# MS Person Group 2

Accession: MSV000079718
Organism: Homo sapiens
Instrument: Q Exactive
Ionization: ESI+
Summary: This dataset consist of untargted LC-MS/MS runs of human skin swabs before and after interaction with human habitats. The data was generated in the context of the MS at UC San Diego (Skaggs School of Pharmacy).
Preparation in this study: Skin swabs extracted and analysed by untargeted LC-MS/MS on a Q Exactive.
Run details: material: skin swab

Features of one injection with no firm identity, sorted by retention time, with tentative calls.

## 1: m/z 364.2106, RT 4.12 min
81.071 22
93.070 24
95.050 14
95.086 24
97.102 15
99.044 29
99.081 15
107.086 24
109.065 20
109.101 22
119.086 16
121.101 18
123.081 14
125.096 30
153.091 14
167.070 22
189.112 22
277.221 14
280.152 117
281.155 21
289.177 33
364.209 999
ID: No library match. Formula: undetermined. Small ions: 119.086 C9H11+, 109.101 C8H13+, 109.065 C7H9O+, 107.086 C8H11+, 99.081 C6H11O+, 99.044 C5H7O2+, 97.102 C7H13+, 95.086 C7H11+, 95.050 C6H7O+, 93.070 C7H9+, 81.071 C6H9+.

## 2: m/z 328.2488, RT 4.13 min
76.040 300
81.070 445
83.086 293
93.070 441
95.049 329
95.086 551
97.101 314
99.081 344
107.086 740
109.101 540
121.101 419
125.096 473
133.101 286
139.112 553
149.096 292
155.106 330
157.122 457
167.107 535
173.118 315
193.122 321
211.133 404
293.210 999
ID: Ion C18H34NO4+, likely [M+H]+ of C18H33NO4; structure open. Class: Carboxylic acids and derivatives. (p = 0.70).
Peak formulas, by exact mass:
  211.133: C12H19O3+
  173.118: C9H17O3+
  167.107: C10H15O2+
  157.122: C9H17O2+
  155.106: C9H15O2+
  149.096: C10H13O+
  139.112: C9H15O+
  133.101: C10H13+
  109.101: C8H13+
  107.086: C8H11+
  99.081: C6H11O+
  97.101: C7H13+
  95.086: C7H11+
  95.049: C6H7O+
  93.070: C7H9+
  83.086: C6H11+
  81.070: C6H9+
  76.040: C2H6NO2+

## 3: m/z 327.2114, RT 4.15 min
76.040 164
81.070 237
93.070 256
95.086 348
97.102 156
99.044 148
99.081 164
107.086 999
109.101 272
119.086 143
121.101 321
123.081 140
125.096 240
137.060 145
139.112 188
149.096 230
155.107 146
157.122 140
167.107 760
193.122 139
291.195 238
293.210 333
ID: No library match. Formula: undetermined. Small ions: 155.107 C9H15O2+, 119.086 C9H11+, 109.101 C8H13+, 107.086 C8H11+, 99.081 C6H11O+, 99.044 C5H7O2+, 97.102 C7H13+, 95.086 C7H11+, 93.070 C7H9+, 81.070 C6H9+, 76.040 C2H6NO2+.

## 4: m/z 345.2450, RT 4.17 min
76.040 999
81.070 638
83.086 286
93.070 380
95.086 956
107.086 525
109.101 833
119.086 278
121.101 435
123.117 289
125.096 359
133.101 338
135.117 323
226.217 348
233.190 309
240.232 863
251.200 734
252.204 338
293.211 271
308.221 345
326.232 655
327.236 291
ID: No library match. Formula: undetermined. Small ions: 135.117 C10H15+, 133.101 C10H13+, 123.117 C9H15+, 119.086 C9H11+, 109.101 C8H13+, 107.086 C8H11+, 95.086 C7H11+, 93.070 C7H9+, 83.086 C6H11+, 81.070 C6H9+, 76.040 C2H6NO2+.

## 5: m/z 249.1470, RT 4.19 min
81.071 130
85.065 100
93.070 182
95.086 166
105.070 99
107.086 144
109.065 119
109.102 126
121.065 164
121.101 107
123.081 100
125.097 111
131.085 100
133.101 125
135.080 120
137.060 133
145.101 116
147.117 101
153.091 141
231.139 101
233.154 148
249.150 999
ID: Composition C15H21O3+; not identified further. This scan alone may not settle the call. (p = 0.92).
Peak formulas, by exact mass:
  249.150: precursor
  231.139: C15H19O2+
  153.091: C9H13O2+
  147.117: C11H15+
  145.101: C11H13+
  137.060: C8H9O2+
  133.101: C10H13+
  131.085: C10H11+
  121.065: C8H9O+
  109.102: C8H13+
  109.065: C7H9O+
  107.086: C8H11+
  105.070: C8H9+
  95.086: C7H11+
  93.070: C7H9+
  85.065: C5H9O+
  81.071: C6H9+

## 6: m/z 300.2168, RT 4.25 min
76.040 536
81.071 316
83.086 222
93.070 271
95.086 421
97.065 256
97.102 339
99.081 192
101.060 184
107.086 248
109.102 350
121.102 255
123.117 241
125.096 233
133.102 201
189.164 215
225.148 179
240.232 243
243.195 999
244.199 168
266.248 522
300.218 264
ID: Ion C16H30NO4+, likely [M+H]+ of C16H29NO4; structure open. Class: Carboxylic acids and derivatives. (p = 0.78).
Peak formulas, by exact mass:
  300.218: precursor
  243.195: C14H27O3+
  225.148: C13H21O3+
  189.164: C14H21+
  133.102: C10H13+
  123.117: C9H15+
  109.102: C8H13+
  107.086: C8H11+
  101.060: C5H9O2+
  99.081: C6H11O+
  97.102: C7H13+
  97.065: C6H9O+
  95.086: C7H11+
  93.070: C7H9+
  83.086: C6H11+
  81.071: C6H9+
  76.040: C2H6NO2+

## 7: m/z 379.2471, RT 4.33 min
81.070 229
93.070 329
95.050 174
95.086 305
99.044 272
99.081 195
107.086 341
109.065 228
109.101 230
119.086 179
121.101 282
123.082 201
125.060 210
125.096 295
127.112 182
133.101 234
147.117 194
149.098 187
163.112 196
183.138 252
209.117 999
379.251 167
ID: Ion C22H35O5+, likely [M+H]+ of C22H34O5; structure open. (p = 0.84).
Peak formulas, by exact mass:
  379.251: precursor
  209.117: C12H17O3+
  183.138: C11H19O2+
  163.112: C11H15O+
  147.117: C11H15+
  133.101: C10H13+
  127.112: C8H15O+
  125.060: C7H9O2+
  119.086: C9H11+
  109.101: C8H13+
  109.065: C7H9O+
  107.086: C8H11+
  99.081: C6H11O+
  99.044: C5H7O2+
  95.086: C7H11+
  95.050: C6H7O+
  93.070: C7H9+
  81.070: C6H9+

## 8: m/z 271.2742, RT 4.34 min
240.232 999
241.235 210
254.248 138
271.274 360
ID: Tentatively N-[3-(methylamino)propyl]dodecanamide, CCCCCCCCCCCC(=O)NCCCNC or a related isomer (C16H34N2O, [M+H]+). (p = 0.66).
Ranked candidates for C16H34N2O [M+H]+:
  N-[3-(methylamino)propyl]dodecanamide, CCCCCCCCCCCC(=O)NCCCNC, p=66%
  not listed, p=34%
Peak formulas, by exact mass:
  271.274: precursor
  254.248: C16H32NO+
  240.232: C15H30NO+

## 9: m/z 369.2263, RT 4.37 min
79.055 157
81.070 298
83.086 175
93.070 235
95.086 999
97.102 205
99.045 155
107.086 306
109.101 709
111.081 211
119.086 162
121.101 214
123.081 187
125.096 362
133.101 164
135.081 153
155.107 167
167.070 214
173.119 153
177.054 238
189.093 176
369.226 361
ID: Tentative composition C20H33O6+. This ion alone may not settle the call. (p = 0.85).
Peak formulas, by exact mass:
  369.226: precursor
  177.054: C10H9O3+
  167.070: C9H11O3+
  155.107: C9H15O2+
  133.101: C10H13+
  119.086: C9H11+
  111.081: C7H11O+
  109.101: C8H13+
  107.086: C8H11+
  99.045: C5H7O2+
  97.102: C7H13+
  95.086: C7H11+
  93.070: C7H9+
  83.086: C6H11+
  81.070: C6H9+
  79.055: C6H7+

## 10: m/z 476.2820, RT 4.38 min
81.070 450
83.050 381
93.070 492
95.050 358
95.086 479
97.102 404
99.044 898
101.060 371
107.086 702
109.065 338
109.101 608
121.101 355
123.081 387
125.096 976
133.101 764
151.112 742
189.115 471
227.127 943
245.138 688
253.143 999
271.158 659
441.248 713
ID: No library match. Ranked ion formulas (unconfirmed): C27H42NO4S+ (score 0.71, explains 95%). Assuming C27H42NO4S+: fragment formulas: 441.248 C27H37O3S+, 253.143 C14H21O4+, 227.127 C12H19O4+, 151.112 C10H15O+, 133.101 C10H13+, 109.101 C8H13+, 109.065 C7H9O+, 107.086 C8H11+, 101.060 C5H9O2+, 99.044 C5H7O2+, 97.102 C7H13+, 95.086 C7H11+, 95.050 C6H7O+, 93.070 C7H9+, 83.050 C5H7O+, 81.070 C6H9+.

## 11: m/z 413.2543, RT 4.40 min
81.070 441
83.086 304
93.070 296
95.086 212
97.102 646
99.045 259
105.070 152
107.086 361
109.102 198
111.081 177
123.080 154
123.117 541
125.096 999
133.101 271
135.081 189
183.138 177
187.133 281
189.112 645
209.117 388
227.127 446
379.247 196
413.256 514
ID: Tentative composition C22H37O7+. (p = 0.64).
Peak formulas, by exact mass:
  413.256: precursor
  227.127: C12H19O4+
  209.117: C12H17O3+
  189.112: C9H17O4+
  187.133: C10H19O3+
  183.138: C11H19O2+
  133.101: C10H13+
  123.117: C9H15+
  111.081: C7H11O+
  109.102: C8H13+
  107.086: C8H11+
  105.070: C8H9+
  99.045: C5H7O2+
  97.102: C7H13+
  95.086: C7H11+
  93.070: C7H9+
  83.086: C6H11+
  81.070: C6H9+

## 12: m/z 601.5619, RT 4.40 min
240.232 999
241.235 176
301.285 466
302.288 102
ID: Tentative composition C34H73N4O4+. (p = 0.87).
Ranked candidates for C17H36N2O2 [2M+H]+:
  lauramidopropyl dimethylamine oxide, CCCCCCCCCCCC(=O)NCCC[N+](C)(C)[O-], p=30%
  not listed, p=70%
Peak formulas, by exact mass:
  301.285: C17H37N2O2+
  240.232: C15H30NO+

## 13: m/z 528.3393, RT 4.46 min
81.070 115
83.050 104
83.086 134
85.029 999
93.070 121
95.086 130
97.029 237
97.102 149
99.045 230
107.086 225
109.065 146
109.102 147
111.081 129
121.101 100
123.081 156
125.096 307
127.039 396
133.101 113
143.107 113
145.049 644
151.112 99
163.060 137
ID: Tentatively CCCCCCCCCCCCOC1OC(CO)C(OC2OC(CO)C(O)C(O)C2O)C(O)C1O or a related isomer (C24H46O11, [M+NH4]+). (p = 0.67).
Peak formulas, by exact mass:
  163.060: C6H11O5+
  151.112: C10H15O+
  145.049: C6H9O4+
  143.107: C8H15O2+
  133.101: C10H13+
  127.039: C6H7O3+
  111.081: C7H11O+
  109.102: C8H13+
  109.065: C7H9O+
  107.086: C8H11+
  99.045: C5H7O2+
  97.102: C7H13+
  97.029: C5H5O2+
  95.086: C7H11+
  93.070: C7H9+
  85.029: C4H5O2+
  83.086: C6H11+
  83.050: C5H7O+
  81.070: C6H9+

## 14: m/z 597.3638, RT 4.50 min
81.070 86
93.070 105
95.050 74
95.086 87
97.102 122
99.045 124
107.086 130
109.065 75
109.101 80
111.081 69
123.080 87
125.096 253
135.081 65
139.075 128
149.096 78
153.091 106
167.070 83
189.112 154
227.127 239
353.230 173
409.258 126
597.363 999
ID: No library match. Formula: undetermined. Small ions: 111.081 C7H11O+, 109.101 C8H13+, 109.065 C7H9O+, 107.086 C8H11+, 99.045 C5H7O2+, 97.102 C7H13+, 95.086 C7H11+, 95.050 C6H7O+, 93.070 C7H9+, 81.070 C6H9+.

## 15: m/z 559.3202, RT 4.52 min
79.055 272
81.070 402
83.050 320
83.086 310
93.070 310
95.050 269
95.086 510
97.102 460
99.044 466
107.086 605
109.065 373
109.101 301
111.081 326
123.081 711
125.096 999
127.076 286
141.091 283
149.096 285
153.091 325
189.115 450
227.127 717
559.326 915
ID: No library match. Ranked ion formulas (unconfirmed): C27H47N2O10+ (score 0.20, explains 100%); C31H47N2O5S+ (score 0.15, explains 100%). Small ions: 149.096 C10H13O+, 127.076 C7H11O2+, 111.081 C7H11O+, 109.101 C8H13+, 109.065 C7H9O+, 107.086 C8H11+, 99.044 C5H7O2+, 97.102 C7H13+, 95.086 C7H11+, 95.050 C6H7O+, 93.070 C7H9+, 83.086 C6H11+, 83.050 C5H7O+, 81.070 C6H9+, 79.055 C6H7+.

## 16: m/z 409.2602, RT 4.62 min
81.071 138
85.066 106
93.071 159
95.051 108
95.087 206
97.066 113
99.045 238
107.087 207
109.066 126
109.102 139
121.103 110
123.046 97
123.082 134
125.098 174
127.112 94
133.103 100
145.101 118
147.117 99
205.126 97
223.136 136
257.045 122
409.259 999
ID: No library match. Formula: undetermined. Small ions: 147.117 C11H15+, 145.101 C11H13+, 127.112 C8H15O+, 109.102 C8H13+, 99.045 C5H7O2+.

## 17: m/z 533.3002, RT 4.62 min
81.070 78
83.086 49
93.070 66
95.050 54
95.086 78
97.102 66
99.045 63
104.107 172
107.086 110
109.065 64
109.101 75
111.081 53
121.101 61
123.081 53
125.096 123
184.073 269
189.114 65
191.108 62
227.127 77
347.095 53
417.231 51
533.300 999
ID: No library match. Ranked ion formulas (unconfirmed): C32H41N2O5+ (score 0.51, explains 91%). Top candidate: [M+H]+ of C32H40N2O5. Assuming C32H41N2O5+: peaks explained: 191.108 C12H15O2+, 111.081 C7H11O+, 109.101 C8H13+, 109.065 C7H9O+, 107.086 C8H11+, 104.107 C5H14NO+, 99.045 C5H7O2+, 97.102 C7H13+, 95.086 C7H11+, 95.050 C6H7O+, 93.070 C7H9+, 83.086 C6H11+, 81.070 C6H9+.

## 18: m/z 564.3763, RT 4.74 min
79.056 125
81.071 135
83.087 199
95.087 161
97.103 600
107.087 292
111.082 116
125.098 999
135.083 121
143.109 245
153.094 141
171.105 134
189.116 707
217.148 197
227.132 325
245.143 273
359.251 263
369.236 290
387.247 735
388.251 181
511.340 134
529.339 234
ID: Tentative composition C28H54NO10+. This scan alone may not settle the call.

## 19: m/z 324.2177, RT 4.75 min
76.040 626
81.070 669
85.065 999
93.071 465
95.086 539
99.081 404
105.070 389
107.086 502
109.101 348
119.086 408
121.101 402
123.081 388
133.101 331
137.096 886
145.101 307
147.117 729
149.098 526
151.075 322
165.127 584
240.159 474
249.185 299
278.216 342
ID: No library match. Ranked ion formulas (unconfirmed): C18H30NO4+ (score 0.30, explains 86%). Small ions: 147.117 C11H15+, 145.101 C11H13+, 137.096 C9H13O+, 133.101 C10H13+, 119.086 C9H11+, 109.101 C8H13+, 107.086 C8H11+, 105.070 C8H9+, 99.081 C6H11O+, 95.086 C7H11+, 85.065 C5H9O+, 81.070 C6H9+, 76.040 C2H6NO2+.

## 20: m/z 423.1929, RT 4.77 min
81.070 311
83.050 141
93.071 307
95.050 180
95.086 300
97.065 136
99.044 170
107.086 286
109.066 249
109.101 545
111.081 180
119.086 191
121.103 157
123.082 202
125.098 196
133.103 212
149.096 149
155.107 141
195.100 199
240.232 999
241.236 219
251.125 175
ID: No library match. Formula: undetermined. Small ions: 155.107 C9H15O2+, 149.096 C10H13O+, 119.086 C9H11+, 111.081 C7H11O+, 109.101 C8H13+, 107.086 C8H11+, 99.044 C5H7O2+, 97.065 C6H9O+, 95.086 C7H11+, 95.050 C6H7O+, 83.050 C5H7O+, 81.070 C6H9+.

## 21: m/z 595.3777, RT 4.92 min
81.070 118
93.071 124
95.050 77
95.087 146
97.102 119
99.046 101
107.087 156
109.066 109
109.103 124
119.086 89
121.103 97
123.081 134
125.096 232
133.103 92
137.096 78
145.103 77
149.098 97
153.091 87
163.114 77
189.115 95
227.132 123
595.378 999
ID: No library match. Formula: undetermined. Small ions: 137.096 C9H13O+, 119.086 C9H11+, 97.102 C7H13+, 95.050 C6H7O+, 81.070 C6H9+.

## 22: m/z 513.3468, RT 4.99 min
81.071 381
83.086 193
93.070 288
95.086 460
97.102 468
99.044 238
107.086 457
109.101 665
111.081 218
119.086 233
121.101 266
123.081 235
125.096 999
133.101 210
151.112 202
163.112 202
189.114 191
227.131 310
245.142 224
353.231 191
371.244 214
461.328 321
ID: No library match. Ranked ion formulas (unconfirmed): C34H45N2O2+ (score 0.43, explains 96%). Small ions: 133.101 C10H13+, 119.086 C9H11+, 111.081 C7H11O+, 109.101 C8H13+, 107.086 C8H11+, 99.044 C5H7O2+, 97.102 C7H13+, 95.086 C7H11+, 93.070 C7H9+, 83.086 C6H11+, 81.071 C6H9+.
